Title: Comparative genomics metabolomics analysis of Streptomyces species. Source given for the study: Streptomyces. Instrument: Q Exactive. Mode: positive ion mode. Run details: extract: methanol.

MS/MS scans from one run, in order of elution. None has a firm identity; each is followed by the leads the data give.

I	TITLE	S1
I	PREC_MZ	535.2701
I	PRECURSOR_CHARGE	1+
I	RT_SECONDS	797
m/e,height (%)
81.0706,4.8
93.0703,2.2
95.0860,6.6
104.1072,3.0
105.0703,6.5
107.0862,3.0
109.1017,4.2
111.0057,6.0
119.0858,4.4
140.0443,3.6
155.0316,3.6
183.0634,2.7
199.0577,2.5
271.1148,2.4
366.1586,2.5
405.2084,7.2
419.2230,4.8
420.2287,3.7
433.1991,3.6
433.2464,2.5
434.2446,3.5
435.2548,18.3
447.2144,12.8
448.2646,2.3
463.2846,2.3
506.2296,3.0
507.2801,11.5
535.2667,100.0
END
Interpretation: Small ions: 119.0858 C9H11+, 109.1017 C8H13+, 107.0862 C8H11+, 105.0703 C8H9+, 104.1072 C5H14NO+, 95.0860 C7H11+, 93.0703 C7H9+, 81.0706 C6H9+.

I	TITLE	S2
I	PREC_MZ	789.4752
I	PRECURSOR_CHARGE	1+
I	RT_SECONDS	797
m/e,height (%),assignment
71.0862,15.0,C5H11+
73.0287,8.2,C3H5O2+
79.0549,10.9,C6H7+
81.0704,17.6,C6H9+
83.0863,13.2,C6H11+
84.0332,8.8,
85.1017,14.8,C6H13+
87.0445,16.6,C4H7O2+
89.0603,100.0,
93.0709,14.6,C7H9+
95.0857,21.4,C7H11+
105.0701,10.2,C8H9+
107.0861,18.8,C8H11+
119.0858,13.2,C9H11+
121.1015,12.3,C9H13+
133.0862,70.4,
134.0904,10.6,
177.1124,16.3,
252.1580,13.1,
266.1728,16.4,
615.4995,14.9,C39H67O5+
747.4894,26.5,
773.4708,15.9,
END
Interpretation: [M+Na]+ of C42H70O12; a weak lead is COC1CC(CC2CCC(C)C(C(C)C(=O)O)O2)OC2(OC(C)(C3CCC(C)(C4OC(C5OC(O)(COC(C)=O)C(C)CC5C)CC4C)O3)CC2C)C1C or something close to it. This ion alone may not settle the call.

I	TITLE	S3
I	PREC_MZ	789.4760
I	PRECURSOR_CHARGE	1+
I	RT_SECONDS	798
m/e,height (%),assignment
71.0861,10.0,C5H11+
73.0656,6.1,C4H9O+
81.0705,13.9,C6H9+
83.0856,5.4,C6H11+
87.0446,14.2,C4H7O2+
89.0604,100.0,
90.0635,6.7,
93.0705,5.0,C7H9+
95.0862,7.2,C7H11+
105.0702,4.8,C8H9+
109.1013,8.6,C8H13+
117.0916,5.8,C6H13O2+
121.1014,5.0,C9H13+
133.0860,47.3,
134.0895,7.3,
135.1170,4.5,C10H15+
157.1012,5.0,C12H13+
177.1126,13.0,
237.1095,9.8,C11H18NaO4+
238.1142,6.3,
252.1566,6.4,
266.1745,7.8,
272.3199,4.4,
310.1568,4.9,
392.3144,6.0,
611.4668,4.9,
747.4962,8.8,
773.4719,12.0,
END
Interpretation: [M+Na]+ of C42H70O12; a weak lead is COC1CC(CC2CCC(C)C(C(C)C(=O)O)O2)OC2(OC(C)(C3CCC(C)(C4OC(C5OC(O)(COC(C)=O)C(C)CC5C)CC4C)O3)CC2C)C1C or something close to it. This ion alone may not settle the call.

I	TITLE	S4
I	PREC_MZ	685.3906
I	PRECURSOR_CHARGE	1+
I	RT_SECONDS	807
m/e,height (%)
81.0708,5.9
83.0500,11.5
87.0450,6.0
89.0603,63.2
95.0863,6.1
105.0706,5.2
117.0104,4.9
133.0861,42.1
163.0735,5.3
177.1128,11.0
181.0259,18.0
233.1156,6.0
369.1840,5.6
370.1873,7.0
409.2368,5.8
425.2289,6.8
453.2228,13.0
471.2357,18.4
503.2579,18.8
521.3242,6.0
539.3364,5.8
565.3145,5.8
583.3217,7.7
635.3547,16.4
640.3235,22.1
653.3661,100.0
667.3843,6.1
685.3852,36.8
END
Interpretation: Precursor loses CH4O to 653.3661. Small ions: 133.0861 C6H13O3+, 89.0603 C4H9O2+.

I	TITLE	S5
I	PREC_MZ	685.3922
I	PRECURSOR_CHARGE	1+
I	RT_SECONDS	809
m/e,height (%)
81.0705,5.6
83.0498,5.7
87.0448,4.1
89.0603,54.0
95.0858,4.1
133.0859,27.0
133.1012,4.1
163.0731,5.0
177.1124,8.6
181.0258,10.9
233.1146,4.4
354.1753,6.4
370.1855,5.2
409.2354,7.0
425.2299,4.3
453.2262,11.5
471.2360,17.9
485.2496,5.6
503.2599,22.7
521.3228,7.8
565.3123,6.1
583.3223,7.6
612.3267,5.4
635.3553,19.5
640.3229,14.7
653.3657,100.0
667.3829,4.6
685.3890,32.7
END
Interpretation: Small ions: 133.0859 C6H13O3+, 89.0603 C4H9O2+, 83.0498 C5H7O+, 81.0705 C6H9+.

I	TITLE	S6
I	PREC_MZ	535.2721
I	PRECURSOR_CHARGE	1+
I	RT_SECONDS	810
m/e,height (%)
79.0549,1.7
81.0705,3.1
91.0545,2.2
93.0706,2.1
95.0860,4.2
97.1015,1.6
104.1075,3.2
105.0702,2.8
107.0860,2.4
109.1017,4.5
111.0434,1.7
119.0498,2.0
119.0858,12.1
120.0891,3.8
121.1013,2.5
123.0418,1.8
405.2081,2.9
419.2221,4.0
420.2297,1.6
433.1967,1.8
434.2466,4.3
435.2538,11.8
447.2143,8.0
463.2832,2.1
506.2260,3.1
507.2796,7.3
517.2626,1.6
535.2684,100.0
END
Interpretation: Precursor loses H2O to 517.2626. Small ions: 121.1013 C9H13+, 119.0858 C9H11+, 109.1017 C8H13+, 107.0860 C8H11+, 105.0702 C8H9+, 104.1075 C5H14NO+, 97.1015 C7H13+, 95.0860 C7H11+, 93.0706 C7H9+, 91.0545 C7H7+, 81.0705 C6H9+, 79.0549 C6H7+.

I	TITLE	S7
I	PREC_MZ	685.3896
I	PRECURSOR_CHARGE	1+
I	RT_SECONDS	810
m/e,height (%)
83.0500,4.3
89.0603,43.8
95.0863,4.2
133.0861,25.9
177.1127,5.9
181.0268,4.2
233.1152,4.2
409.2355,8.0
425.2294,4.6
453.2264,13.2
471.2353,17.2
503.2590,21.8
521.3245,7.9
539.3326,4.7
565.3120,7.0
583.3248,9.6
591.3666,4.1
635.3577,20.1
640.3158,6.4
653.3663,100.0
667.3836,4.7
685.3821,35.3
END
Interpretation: Precursor loses CH4O to 653.3663. Small ions: 133.0861 C6H13O3+, 89.0603 C4H9O2+.

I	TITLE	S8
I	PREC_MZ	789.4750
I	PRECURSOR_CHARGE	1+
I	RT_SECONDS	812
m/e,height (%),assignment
87.0446,17.1,C4H7O2+
89.0603,100.0,
107.0708,4.4,C4H11O3+
133.0861,65.6,
177.1122,23.1,
184.0740,5.8,
591.3587,6.5,
END
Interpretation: [M+Na]+ of C42H70O12; a weak lead is COC1CC(CC2CCC(C)C(C(C)C(=O)O)O2)OC2(OC(C)(C3CCC(C)(C4OC(C5OC(O)(COC(C)=O)C(C)CC5C)CC4C)O3)CC2C)C1C or something close to it. This ion alone may not settle the call.

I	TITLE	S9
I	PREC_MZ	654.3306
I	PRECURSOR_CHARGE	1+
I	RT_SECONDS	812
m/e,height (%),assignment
83.0497,28.6,C5H7O+
91.0547,5.7,C7H7+
141.0698,6.5,C11H9+
147.1168,32.1,C11H15+
159.0803,5.2,C11H11O+
163.0154,4.1,C5H8O4P+
175.0154,5.5,C6H8O4P+
227.0468,4.1,C10H12O4P+
239.0466,10.3,C11H12O4P+
337.0235,54.7,C11H15O8P2+
393.0861,23.4,C15H23O8P2+
469.1173,14.4,C21H27O8P2+
525.1801,38.6,C25H35O8P2+
581.2426,96.3,C29H43O8P2+ loss of C4H11N
637.3054,100.0,C33H51O8P2+ loss of NH3
END
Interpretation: [M+NH4]+ of C33H50O8P2; best candidate, uncertain: CC(C)(C)c1ccc(OP2(=O)OCC3(CO2)COP(=O)(Oc2ccc(C(C)(C)C)cc2C(C)(C)C)OC3)c(C(C)(C)C)c1.
Chance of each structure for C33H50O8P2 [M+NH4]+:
CC(C)(C)c1ccc(OP2(=O)OCC3(CO2)COP(=O)(Oc2ccc(C(C)(C)C)cc2C(C)(C)C)OC3)c(C(C)(C)C)c1, p=66%
something else, p=34%

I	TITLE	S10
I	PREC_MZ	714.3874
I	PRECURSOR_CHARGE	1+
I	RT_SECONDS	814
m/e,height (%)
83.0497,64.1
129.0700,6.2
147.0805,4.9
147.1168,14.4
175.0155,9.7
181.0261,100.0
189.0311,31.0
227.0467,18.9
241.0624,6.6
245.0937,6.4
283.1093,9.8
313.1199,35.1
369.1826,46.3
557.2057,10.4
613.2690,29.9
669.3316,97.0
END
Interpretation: Precursor loses C2H7N to 669.3316. Small ions: 147.1168 C11H15+, 129.0700 C10H9+, 83.0497 C5H7O+.

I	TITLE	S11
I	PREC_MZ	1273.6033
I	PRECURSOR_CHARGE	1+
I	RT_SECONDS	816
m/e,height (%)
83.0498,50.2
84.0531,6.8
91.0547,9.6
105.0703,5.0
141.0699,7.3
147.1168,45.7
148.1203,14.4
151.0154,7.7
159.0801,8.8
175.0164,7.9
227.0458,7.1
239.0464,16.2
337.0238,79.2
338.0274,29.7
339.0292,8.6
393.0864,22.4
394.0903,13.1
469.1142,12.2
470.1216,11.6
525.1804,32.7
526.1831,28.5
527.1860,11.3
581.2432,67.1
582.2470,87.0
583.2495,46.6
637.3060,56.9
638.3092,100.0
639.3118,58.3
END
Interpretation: The ion at 637.3060 would be the monomer if this is a proton-bound dimer. Small ions: 147.1168 C11H15+, 141.0699 C11H9+, 105.0703 C8H9+, 91.0547 C7H7+, 83.0498 C5H7O+.

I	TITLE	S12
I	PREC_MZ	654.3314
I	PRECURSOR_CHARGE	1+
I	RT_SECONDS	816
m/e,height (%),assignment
83.0498,23.2,C5H7O+
84.0530,6.0,
91.0548,4.4,C7H7+
147.1168,20.5,C11H15+
148.1203,12.2,
239.0465,4.2,C11H12O4P+
259.1692,6.7,C17H23O2+
260.1724,4.2,
337.0237,22.8,C11H15O8P2+
338.0271,23.9,C18H12O3P2+•
339.0282,15.0,
393.0852,6.1,
394.0900,8.1,
395.0920,8.0,
470.1234,4.9,
471.1218,7.2,
526.1832,13.2,
527.1863,26.6,
582.2465,20.2,
583.2491,79.7,
639.3119,100.0,C32H51NO8P2+•
END
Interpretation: Best ion formula, uncertain: C33H54NO8P2+. A better scan would help confirm this.

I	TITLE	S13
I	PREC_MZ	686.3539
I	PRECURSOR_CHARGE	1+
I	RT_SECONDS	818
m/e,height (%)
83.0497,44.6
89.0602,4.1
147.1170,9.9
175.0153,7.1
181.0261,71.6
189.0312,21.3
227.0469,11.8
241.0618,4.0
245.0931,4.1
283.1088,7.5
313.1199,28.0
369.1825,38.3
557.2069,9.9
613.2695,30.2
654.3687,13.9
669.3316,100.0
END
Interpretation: Small ions: 147.1170 C11H15+, 83.0497 C5H7O+.

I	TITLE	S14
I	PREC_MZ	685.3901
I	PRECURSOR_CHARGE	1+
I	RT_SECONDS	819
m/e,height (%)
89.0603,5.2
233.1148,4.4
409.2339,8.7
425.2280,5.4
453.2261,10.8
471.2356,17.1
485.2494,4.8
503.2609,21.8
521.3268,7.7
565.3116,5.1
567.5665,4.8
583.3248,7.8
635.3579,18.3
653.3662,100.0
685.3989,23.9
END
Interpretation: Precursor loses CH4O to 653.3662. Small ions: 89.0603 C4H9O2+.

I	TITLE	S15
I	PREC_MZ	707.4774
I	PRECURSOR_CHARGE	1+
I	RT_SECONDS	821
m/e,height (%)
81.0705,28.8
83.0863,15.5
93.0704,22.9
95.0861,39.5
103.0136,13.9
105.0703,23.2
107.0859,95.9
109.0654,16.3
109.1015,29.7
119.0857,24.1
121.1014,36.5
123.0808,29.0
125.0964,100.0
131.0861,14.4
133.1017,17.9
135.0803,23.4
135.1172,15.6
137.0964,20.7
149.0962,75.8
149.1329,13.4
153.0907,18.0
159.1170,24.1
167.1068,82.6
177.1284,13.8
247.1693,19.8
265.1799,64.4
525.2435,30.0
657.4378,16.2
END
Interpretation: Small ions: 159.1170 C12H15+, 149.1329 C11H17+, 149.0962 C10H13O+, 137.0964 C9H13O+, 135.1172 C10H15+, 135.0803 C9H11O+, 133.1017 C10H13+, 131.0861 C10H11+, 125.0964 C8H13O+, 123.0808 C8H11O+, 121.1014 C9H13+, 119.0857 C9H11+, 109.1015 C8H13+, 109.0654 C7H9O+, 107.0859 C8H11+, 105.0703 C8H9+, 95.0861 C7H11+, 93.0704 C7H9+, 81.0705 C6H9+.
